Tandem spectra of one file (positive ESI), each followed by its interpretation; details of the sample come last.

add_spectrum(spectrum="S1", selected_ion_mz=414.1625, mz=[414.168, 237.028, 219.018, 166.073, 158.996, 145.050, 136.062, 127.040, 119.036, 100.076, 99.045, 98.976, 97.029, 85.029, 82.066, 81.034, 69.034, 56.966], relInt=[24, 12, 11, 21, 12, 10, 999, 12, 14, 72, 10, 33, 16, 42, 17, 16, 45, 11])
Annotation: Likely formula C16H23N5O8 ([M+H]+, ion C16H24N5O8+). CE 27.5.
Annotated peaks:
69.034: C4H5O+
85.029: C4H5O2+
100.076: C5H10NO+
136.062: C5H6N5+

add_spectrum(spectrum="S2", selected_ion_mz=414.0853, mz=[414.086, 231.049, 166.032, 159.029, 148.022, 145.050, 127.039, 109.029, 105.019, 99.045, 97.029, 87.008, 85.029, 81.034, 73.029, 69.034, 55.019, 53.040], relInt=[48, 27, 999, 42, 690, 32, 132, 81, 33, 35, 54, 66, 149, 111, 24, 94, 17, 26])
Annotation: Candidate ion formulas, none certain: C17H20NO9S+ (score 0.88, explains 80%). Under C17H20NO9S+: assigned ions: 166.032 C8H8NOS+, 159.029 C6H7O5+, 127.039 C6H7O3+, 109.029 C6H5O2+, 97.029 C5H5O2+, 87.008 C3H3O3+, 85.029 C4H5O2+, 81.034 C5H5O+, 69.034 C4H5O+. CE 27.5.

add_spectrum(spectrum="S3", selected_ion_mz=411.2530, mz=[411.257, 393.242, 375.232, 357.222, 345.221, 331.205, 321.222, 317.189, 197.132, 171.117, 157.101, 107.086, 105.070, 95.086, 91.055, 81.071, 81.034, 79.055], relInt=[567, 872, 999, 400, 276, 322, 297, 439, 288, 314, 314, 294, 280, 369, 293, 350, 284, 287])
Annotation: Mass differences fit 2 H2O to 375.232, 3 H2O to 357.222. Fragments with one fitting formula: 171.117 C13H15+, 157.101 C12H13+, 107.086 C8H11+, 105.070 C8H9+, 95.086 C7H11+, 91.055 C7H7+, 81.034 C5H5O+, 79.055 C6H7+. CE 27.5.

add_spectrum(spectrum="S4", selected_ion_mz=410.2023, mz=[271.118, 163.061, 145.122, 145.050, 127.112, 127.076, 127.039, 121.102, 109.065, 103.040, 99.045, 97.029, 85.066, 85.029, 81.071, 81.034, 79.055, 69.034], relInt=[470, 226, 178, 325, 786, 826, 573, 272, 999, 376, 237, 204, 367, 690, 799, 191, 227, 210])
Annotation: Ion formula probably C17H32NO10+. CE 27.5.
Annotated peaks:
69.034: C4H5O+
79.055: C6H7+
81.034: C5H5O+
81.071: C6H9+
85.029: C4H5O2+
85.066: C5H9O+
97.029: C5H5O2+
99.045: C5H7O2+
103.040: C4H7O3+
109.065: C7H9O+
121.102: C9H13+
127.039: C6H7O3+
127.076: C7H11O2+
127.112: C8H15O+
145.050: C6H9O4+
145.122: C8H17O2+
163.061: C6H11O5+

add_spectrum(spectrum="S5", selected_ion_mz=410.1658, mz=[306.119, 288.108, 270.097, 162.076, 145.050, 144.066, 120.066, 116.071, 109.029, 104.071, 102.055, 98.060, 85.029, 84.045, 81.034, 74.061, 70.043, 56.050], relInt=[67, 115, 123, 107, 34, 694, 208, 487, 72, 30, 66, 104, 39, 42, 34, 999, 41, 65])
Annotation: Likely formula C16H27NO11 ([M+H]+, ion C16H28NO11+). CE 27.5.
Annotated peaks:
56.050: C3H6N+
74.061: C3H8NO+
84.045: C4H6NO+
98.060: C5H8NO+
102.055: C4H8NO2+
109.029: C6H5O2+
116.071: C5H10NO2+
120.066: C4H10NO3+
144.066: C6H10NO3+
162.076: C6H12NO4+
288.108: C12H18NO7+
306.119: C12H20NO8+

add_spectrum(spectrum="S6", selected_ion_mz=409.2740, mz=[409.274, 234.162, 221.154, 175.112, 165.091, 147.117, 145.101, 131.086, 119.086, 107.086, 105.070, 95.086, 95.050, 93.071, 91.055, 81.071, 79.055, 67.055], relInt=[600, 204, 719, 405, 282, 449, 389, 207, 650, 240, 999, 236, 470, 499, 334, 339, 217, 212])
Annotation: Likely formula C27H36O3 ([M+H]+, ion C27H37O3+). CE 27.5.
Possible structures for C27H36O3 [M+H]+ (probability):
Apo-10'-violaxanthal, CC(C=CC=O)=CC=CC=C(C)C=CC=C(C)C=CC12OC1(C)CC(O)CC2(C)C 0.23
CC(C=CC=O)=CC=CC=C(C)C=CC=C(C)C1C=C2C(C)(C)CC(O)CC2(C)O1 (in silico) 0.05
CC(=O)CCCC(C)(C)C(=O)C=CC(C)=CC=CC(C)=CC=CC=C(C)C=CC=O 0.03
other 0.69
Annotated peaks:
67.055: C5H7+
79.055: C6H7+
81.071: C6H9+
91.055: C7H7+
93.071: C7H9+
95.050: C6H7O+
95.086: C7H11+
105.070: C8H9+
107.086: C8H11+
119.086: C9H11+
131.086: C10H11+
145.101: C11H13+
147.117: C11H15+
165.091: C10H13O2+
175.112: C12H15O+
221.154: C14H21O2+
234.162: C15H22O2+•
409.274: precursor

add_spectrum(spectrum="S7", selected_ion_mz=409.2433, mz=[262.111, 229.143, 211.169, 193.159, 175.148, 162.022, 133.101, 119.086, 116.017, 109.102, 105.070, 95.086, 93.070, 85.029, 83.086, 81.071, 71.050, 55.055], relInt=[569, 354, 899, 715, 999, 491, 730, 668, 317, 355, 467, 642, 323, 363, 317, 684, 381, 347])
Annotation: Ion formula probably C19H37O9+. CE 27.5.
Annotated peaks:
55.055: C4H7+
71.050: C4H7O+
81.071: C6H9+
83.086: C6H11+
85.029: C4H5O2+
93.070: C7H9+
95.086: C7H11+
105.070: C8H9+
109.102: C8H13+
119.086: C9H11+
133.101: C10H13+
175.148: C13H19+
193.159: C13H21O+
211.169: C13H23O2+
229.143: C12H21O4+

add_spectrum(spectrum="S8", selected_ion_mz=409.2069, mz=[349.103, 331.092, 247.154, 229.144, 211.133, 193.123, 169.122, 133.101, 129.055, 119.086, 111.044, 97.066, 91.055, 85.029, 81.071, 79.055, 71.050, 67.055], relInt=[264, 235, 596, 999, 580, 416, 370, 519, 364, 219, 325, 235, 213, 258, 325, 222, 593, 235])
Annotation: Likely formula C18H32O10 ([M+H]+, ion C18H33O10+). CE 27.5.
Annotated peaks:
67.055: C5H7+
71.050: C4H7O+
79.055: C6H7+
81.071: C6H9+
85.029: C4H5O2+
91.055: C7H7+
97.066: C6H9O+
111.044: C6H7O2+
119.086: C9H11+
129.055: C6H9O3+
133.101: C10H13+
169.122: C10H17O2+
193.123: C12H17O2+
211.133: C12H19O3+
229.144: C12H21O4+
247.154: C12H23O5+

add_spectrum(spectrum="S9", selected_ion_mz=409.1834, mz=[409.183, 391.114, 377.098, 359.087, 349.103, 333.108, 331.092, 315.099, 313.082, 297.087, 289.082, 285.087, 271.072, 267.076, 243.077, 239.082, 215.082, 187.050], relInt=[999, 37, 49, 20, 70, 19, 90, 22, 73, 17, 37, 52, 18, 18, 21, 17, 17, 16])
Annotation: No confident match or formula. CE 27.5.

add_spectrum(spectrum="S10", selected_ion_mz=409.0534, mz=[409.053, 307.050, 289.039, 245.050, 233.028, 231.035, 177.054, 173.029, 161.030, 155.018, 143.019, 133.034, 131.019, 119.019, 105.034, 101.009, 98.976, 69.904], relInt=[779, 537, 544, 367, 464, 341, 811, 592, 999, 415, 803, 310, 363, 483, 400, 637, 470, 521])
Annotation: Unknown. CE 27.5.

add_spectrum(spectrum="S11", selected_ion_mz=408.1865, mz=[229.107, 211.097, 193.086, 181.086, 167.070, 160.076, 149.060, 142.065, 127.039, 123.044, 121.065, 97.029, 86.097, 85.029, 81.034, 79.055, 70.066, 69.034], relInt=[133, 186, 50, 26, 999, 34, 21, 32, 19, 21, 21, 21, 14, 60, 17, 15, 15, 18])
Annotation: [M+NH4]+ of C17H26O10; a weak lead is COc1cc(CC(O)CO)cc(OC)c1OC1OC(CO)C(O)C(O)C1O or something close to it. CE 27.5.
Possible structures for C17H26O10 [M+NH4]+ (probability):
COc1cc(CC(O)CO)cc(OC)c1OC1OC(CO)C(O)C(O)C1O 0.51
Todatriol glucoside, COc1cc(CC(O)COC2OC(CO)C(O)C(O)C2O)cc(O)c1OC 0.10
COc1cc(CC(O)COC2OC(CO)C(O)C(O)C2O)cc(OC)c1O 0.06
other 0.33
Annotated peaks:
85.029: C4H5O2+
167.070: C9H11O3+
193.086: C11H13O3+
211.097: C11H15O4+
229.107: C11H17O5+

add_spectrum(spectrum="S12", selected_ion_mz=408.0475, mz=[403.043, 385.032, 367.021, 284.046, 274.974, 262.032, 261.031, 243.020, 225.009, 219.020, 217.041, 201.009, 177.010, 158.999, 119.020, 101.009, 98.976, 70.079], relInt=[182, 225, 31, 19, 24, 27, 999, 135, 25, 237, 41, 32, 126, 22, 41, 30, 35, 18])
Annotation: No confident match or formula. CE 27.5.

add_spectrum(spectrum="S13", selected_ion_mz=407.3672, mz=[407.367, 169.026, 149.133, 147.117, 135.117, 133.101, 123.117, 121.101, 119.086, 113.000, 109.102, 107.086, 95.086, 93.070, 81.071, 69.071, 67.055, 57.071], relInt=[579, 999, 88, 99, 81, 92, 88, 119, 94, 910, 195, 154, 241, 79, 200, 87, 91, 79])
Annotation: The ion is C30H47+. Some main peaks are unassigned, so the spectrum may be mixed. CE 27.5.

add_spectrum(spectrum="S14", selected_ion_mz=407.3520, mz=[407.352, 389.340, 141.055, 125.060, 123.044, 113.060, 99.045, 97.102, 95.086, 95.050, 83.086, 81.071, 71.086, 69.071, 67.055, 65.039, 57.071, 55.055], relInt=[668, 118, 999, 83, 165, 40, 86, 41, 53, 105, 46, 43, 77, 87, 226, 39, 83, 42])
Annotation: Likely formula C26H46O3 ([M+H]+, ion C26H47O3+). CE 27.5.
Possible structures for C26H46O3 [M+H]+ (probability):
2-heptadecyl-4-hydroxy-2,3,4,6,7,8-hexahydrochromen-5-one, CCCCCCCCCCCCCCCCCC1CC(O)C2=C(CCCC2=O)O1 0.11
CC(C)CCCC(C)CCCC(C)CCCC1(C)CCC2=C(CCC(O)C2=O)O1 (in silico) 0.07
3-henicos-1-enyloxane-2,6-dione, CCCCCCCCCCCCCCCCCCCC=CC1CCC(=O)OC1=O 0.03
other 0.79
Annotated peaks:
55.055: C4H7+
57.071: C4H9+
67.055: C5H7+
69.071: C5H9+
71.086: C5H11+
81.071: C6H9+
83.086: C6H11+
95.050: C6H7O+
95.086: C7H11+
97.102: C7H13+
99.045: C5H7O2+
113.060: C6H9O2+
123.044: C7H7O2+
125.060: C7H9O2+
141.055: C7H9O3+
407.352: precursor

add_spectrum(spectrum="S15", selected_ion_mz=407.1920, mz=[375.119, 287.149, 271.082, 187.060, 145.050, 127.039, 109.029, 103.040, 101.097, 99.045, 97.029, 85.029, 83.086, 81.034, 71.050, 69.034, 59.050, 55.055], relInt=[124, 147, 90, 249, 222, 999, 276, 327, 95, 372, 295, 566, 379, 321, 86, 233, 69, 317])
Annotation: Likely formula C18H30O10 ([M+H]+, ion C18H31O10+). CE 27.5.
Annotated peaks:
55.055: C4H7+
59.050: C3H7O+
69.034: C4H5O+
71.050: C4H7O+
81.034: C5H5O+
83.086: C6H11+
85.029: C4H5O2+
97.029: C5H5O2+
99.045: C5H7O2+
101.097: C6H13O+
103.040: C4H7O3+
109.029: C6H5O2+
127.039: C6H7O3+
145.050: C6H9O4+
187.060: C8H11O5+
287.149: C14H23O6+

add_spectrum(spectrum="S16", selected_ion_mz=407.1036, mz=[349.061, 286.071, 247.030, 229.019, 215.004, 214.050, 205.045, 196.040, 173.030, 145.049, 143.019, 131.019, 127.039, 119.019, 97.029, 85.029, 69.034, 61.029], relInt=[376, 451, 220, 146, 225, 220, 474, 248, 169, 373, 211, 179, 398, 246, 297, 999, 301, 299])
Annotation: Fragments with one fitting formula: 127.039 C6H7O3+, 97.029 C5H5O2+, 85.029 C4H5O2+. CE 27.5.

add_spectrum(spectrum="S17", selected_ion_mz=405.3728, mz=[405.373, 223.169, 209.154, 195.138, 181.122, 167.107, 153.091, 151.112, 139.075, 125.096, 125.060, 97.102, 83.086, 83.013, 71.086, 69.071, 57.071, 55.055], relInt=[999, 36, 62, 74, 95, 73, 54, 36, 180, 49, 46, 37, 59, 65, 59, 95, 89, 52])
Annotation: Fragments with one fitting formula: 151.112 C10H15O+, 125.096 C8H13O+, 125.060 C7H9O2+, 97.102 C7H13+, 83.086 C6H11+, 83.013 C4H3O2+. CE 27.5.

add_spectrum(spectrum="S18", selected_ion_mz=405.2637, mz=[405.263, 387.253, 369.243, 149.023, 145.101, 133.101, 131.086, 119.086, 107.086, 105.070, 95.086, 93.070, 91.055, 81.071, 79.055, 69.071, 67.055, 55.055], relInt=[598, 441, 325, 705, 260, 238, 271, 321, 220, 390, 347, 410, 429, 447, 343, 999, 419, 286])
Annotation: Likely formula C24H36O5 ([M+H]+, ion C24H37O5+). CE 27.5.
Annotated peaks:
55.055: C4H7+
67.055: C5H7+
69.071: C5H9+
79.055: C6H7+
81.071: C6H9+
91.055: C7H7+
93.070: C7H9+
95.086: C7H11+
105.070: C8H9+
107.086: C8H11+
119.086: C9H11+
131.086: C10H11+
133.101: C10H13+
145.101: C11H13+
149.023: C8H5O3+
369.243: C24H33O3+ (2 H2O lost)
387.253: C24H35O4+ (H2O lost)
405.263: precursor

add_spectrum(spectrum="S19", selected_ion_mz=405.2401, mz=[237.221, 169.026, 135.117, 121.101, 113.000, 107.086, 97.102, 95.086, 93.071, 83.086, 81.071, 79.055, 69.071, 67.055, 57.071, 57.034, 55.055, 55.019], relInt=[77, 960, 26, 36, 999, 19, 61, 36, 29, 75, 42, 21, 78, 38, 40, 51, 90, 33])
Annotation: Candidate ion formulas, none certain: C20H38O6P+ (score 0.37, explains 77%). Fragments with one fitting formula: 97.102 C7H13+, 83.086 C6H11+. CE 27.5.

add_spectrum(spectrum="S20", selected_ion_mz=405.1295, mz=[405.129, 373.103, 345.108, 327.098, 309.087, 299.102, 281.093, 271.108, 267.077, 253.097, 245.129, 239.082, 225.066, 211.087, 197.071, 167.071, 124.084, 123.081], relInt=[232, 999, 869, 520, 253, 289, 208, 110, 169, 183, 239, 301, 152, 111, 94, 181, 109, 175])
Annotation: Likely formula C19H20N2O8 ([M+H]+, ion C19H21N2O8+). CE 27.5.
Annotated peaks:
123.081: C8H11O+
167.071: C9H11O3+
197.071: C12H9N2O+
211.087: C13H11N2O+
225.066: C13H9N2O2+
239.082: C14H11N2O2+
245.129: C14H17N2O2+
253.097: C15H13N2O2+
267.077: C15H11N2O3+
271.108: C15H15N2O3+
281.093: C16H13N2O3+
309.087: C17H13N2O4+ (C2H8O4 lost)
327.098: C17H15N2O5+ (C2H6O3 lost)
345.108: C17H17N2O6+ (C2H4O2 lost)
373.103: C18H17N2O7+ (CH4O lost)
405.129: precursor

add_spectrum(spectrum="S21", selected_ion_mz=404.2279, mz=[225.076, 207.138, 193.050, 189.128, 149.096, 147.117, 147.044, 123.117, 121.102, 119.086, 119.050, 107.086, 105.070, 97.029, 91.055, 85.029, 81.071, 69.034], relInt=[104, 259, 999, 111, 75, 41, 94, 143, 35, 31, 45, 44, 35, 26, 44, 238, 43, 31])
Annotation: Ion formula probably C19H34NO8+. CE 27.5.
Possible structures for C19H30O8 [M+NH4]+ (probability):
CC(=O)C=CC12OC1(C)CC(OC1OC(CO)C(O)C(O)C1O)CC2(C)C 0.18
Sonchuionoside C, CC(=O)C=CC1=C(C)C(O)C(OC2OC(CO)C(O)C(O)C2O)CC1(C)C 0.09
CC(=O)C=CC1=C(C)C(OC2OC(CO)C(O)C(O)C2O)C(O)CC1(C)C 0.06
CC(=O)C=C(O)C1=C(C)CC(OC2OC(CO)C(O)C(O)C2O)CC1(C)C 0.04
other 0.63
Annotated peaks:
81.071: C6H9+
85.029: C4H5O2+
91.055: C7H7+
107.086: C8H11+
119.050: C8H7O+
123.117: C9H15+
147.044: C9H7O2+
147.117: C11H15+
149.096: C10H13O+
189.128: C13H17O+
193.050: C10H9O4+
207.138: C13H19O2+

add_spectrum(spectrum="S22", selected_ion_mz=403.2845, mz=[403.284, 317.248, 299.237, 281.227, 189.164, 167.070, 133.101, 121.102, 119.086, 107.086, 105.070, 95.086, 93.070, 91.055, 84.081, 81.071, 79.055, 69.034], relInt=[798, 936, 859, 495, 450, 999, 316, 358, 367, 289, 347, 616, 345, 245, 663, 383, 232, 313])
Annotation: Fragments with one fitting formula: 133.101 C10H13+, 121.102 C9H13+, 119.086 C9H11+, 107.086 C8H11+, 105.070 C8H9+, 95.086 C7H11+, 93.070 C7H9+, 91.055 C7H7+, 84.081 C5H10N+, 81.071 C6H9+. CE 27.5.

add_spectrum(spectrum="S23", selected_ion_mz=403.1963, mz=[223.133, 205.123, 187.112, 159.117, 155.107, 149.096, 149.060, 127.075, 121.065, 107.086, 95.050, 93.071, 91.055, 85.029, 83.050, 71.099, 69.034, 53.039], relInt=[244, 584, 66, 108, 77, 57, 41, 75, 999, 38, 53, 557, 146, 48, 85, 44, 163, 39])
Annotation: Likely formula C19H30O9 ([M+H]+, ion C19H31O9+). CE 27.5.
Annotated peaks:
69.034: C4H5O+
83.050: C5H7O+
85.029: C4H5O2+
91.055: C7H7+
93.071: C7H9+
95.050: C6H7O+
121.065: C8H9O+
127.075: C7H11O2+
149.060: C9H9O2+
149.096: C10H13O+
155.107: C9H15O2+
159.117: C12H15+
187.112: C13H15O+
205.123: C13H17O2+
223.133: C13H19O3+

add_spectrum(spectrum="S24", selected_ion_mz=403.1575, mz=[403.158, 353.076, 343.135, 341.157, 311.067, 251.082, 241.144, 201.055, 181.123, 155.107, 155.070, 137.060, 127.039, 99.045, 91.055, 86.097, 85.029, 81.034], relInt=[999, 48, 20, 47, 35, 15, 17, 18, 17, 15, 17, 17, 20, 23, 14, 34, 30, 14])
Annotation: Fragments with one fitting formula: 155.107 C9H15O2+, 155.070 C8H11O3+, 127.039 C6H7O3+, 99.045 C5H7O2+, 91.055 C7H7+, 86.097 C5H12N+, 85.029 C4H5O2+, 81.034 C5H5O+. CE 27.5.

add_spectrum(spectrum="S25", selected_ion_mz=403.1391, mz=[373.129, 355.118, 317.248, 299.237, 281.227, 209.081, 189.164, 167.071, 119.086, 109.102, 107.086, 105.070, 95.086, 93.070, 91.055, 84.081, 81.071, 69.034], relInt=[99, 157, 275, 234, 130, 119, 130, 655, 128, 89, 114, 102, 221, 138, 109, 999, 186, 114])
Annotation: Fragments with one fitting formula: 119.086 C9H11+, 109.102 C8H13+, 107.086 C8H11+, 105.070 C8H9+, 95.086 C7H11+, 93.070 C7H9+, 91.055 C7H7+, 84.081 C5H10N+, 81.071 C6H9+. CE 27.5.

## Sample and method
Species named by the depositors: Melia azedarach
MS platform: Q Exactive
Data set: Reference metabolome of Melia azedarach, several tissues, redundant spectra removed
